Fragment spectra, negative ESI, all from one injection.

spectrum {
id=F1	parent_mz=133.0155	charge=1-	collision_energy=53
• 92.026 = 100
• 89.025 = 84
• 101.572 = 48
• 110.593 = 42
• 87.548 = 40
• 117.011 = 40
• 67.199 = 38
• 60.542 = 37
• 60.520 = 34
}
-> Best ion formula, uncertain: C5HN4O-. This scan alone may not settle the call. Some main peaks are unassigned, so the spectrum may be mixed. Observed at 6.3 min.

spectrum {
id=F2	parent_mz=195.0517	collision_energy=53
• 91.991 = 100
• 80.966 = 43
• 59.014 = 34 <C2H3O2- (loss of C4H8O5)>
• 71.014 = 28 <C3H3O2- (loss of C3H8O5)>
• 79.044 = 21
• 138.994 = 18
• 55.019 = 16 <C3H3O- (loss of C3H8O6)>
• 52.943 = 15
}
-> Best ion formula, uncertain: C6H11O7-. Observed at 6.7 min.

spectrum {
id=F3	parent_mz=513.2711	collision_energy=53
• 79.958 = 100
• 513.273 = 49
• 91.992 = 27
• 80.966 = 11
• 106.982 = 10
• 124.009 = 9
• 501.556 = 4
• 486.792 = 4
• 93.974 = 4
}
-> Best ion formula, uncertain: C26H42NO7S-. The selected precursor is its M+1 isotope peak. Observed at 6.9 min.

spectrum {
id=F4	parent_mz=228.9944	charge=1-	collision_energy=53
• 68.996 = 100 <CF3- (loss of C3H3F3O4)>
• 112.987 = 28
• 182.990 = 8 <C3HF6O2- (loss of CH2O2)>
}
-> Best ion formula, uncertain: C4H3F6O4-. Observed at 6.6 min.

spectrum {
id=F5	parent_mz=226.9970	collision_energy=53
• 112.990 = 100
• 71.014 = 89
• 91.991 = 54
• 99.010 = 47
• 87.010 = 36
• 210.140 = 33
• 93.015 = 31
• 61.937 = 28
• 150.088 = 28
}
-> Probably not a sample metabolite as such: magnesium adduct ion, MgC8H8O4Cl-. Observed at 6.9 min.

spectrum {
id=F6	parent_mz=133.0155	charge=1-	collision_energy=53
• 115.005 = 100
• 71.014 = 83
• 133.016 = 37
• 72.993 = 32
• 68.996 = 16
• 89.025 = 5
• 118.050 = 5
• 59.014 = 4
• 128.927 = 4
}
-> Best ion formula, uncertain: C5HN4O-. This scan alone may not settle the call. Observed at 6.6 min.

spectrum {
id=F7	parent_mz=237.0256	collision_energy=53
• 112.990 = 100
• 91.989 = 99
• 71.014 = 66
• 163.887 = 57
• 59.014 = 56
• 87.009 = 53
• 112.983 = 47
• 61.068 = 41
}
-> Best ion formula, uncertain: C7H9O9-. This ion alone may not settle the call. Observed at 6.9 min.

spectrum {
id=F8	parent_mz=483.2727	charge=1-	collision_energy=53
• 78.960 = 100 <O3P->
• 255.233 = 35 <C16H31O2->
• 483.275 = 33 <C22H44O9P- precursor>
• 91.991 = 28
• 152.997 = 12
• 241.807 = 7
• 282.827 = 7
• 465.841 = 7
• 123.107 = 6
• 194.844 = 6
• 84.058 = 6
• 76.894 = 6
• 60.077 = 5
}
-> Tentatively the lipid LPG 16:0 (C22H45O9P, [M-H]-). Observed at 6.5 min.

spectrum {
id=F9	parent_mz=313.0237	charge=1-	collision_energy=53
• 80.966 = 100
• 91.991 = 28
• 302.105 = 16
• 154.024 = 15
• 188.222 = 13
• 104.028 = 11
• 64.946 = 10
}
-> Tentative formulas, best first: C9H13O10S-, score 0.13. Observed at 6.9 min.

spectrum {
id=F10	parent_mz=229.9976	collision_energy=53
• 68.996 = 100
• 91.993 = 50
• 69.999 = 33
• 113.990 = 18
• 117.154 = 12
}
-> Best ion formula, uncertain: C4H3F6O4-. The selected precursor is its M+1 isotope peak. Observed at 6.7 min.

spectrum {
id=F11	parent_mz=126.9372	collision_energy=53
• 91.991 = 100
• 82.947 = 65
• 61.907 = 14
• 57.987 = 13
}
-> Likely inorganic or metal-containing ion. Observed at 6.5 min.

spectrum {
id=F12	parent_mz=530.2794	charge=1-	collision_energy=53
• 79.958 = 100
• 530.279 = 88 <C26H44NO8S- precursor>
• 91.993 = 34
• 106.982 = 15
• 80.966 = 12 <HO3S->
• 462.259 = 11
• 135.034 = 11
• 166.808 = 11
• 131.987 = 10
• 51.928 = 8
}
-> Likely formula C26H45NO8S ([M-H]-, ion C26H44NO8S-). Class: Steroids and steroid derivatives. Observed at 6.8 min.

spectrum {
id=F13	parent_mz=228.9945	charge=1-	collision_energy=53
• 68.996 = 100 <CF3- (loss of C3H3F3O4)>
• 112.987 = 29
• 182.990 = 8 <C3HF6O2- (loss of CH2O2)>
}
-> Best ion formula, uncertain: C4H3F6O4-. Observed at 6.9 min.

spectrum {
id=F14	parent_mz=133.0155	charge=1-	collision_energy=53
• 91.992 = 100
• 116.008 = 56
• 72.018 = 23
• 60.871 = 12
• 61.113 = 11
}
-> Best ion formula, uncertain: C5HN4O-. This scan alone may not settle the call. Some main peaks are unassigned, so the spectrum may be mixed. Observed at 6.4 min.

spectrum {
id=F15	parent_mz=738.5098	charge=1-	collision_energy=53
• 78.960 = 100 <O3P->
• 91.991 = 79
• 738.511 = 60 <C41H73NO8P- precursor>
• 524.090 = 11
• 221.118 = 10 <C13H17O3->
}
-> Best ion formula, uncertain: C41H73NO8P-. This scan alone may not settle the call. Observed at 6.6 min.

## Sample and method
Species: Mus musculus
Instrument: Thermo Q Exactive Orbitrap
Study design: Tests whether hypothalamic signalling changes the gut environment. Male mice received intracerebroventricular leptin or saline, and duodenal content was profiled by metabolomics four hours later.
Sample metadata: material: duodenum intestinal content; dose: 3 µg per mouse; treatment: intracerebroventricular leptin; time: 4 h after injection; chromatography: HILIC; Merck SeQuant ZIC-HILIC (150 x 2.1 mm, 5 µm)
Dataset: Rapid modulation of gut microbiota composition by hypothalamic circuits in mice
